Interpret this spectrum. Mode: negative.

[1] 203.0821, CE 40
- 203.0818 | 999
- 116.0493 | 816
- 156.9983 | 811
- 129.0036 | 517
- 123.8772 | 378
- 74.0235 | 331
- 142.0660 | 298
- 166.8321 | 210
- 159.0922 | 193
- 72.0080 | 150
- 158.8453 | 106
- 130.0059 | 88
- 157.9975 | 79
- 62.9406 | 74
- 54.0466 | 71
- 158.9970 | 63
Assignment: Likely Tryptophan, NC(Cc1c[nH]c2ccccc12)C(=O)O (C11H12N2O2, [M-H]-). Retention 3.2 min.

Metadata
Sample origin: Homo sapiens
Mass spectrometer: Thermo Q Exactive HF-X Orbitrap
Study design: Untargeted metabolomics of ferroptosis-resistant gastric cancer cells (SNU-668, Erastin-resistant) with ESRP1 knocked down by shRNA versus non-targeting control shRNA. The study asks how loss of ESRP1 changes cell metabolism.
Strain: SNU-668 Erastin-resistant
Genotype: ESRP1 knockdown (shRNA)
Material: gastric cancer cells
Method: negative ion mode
This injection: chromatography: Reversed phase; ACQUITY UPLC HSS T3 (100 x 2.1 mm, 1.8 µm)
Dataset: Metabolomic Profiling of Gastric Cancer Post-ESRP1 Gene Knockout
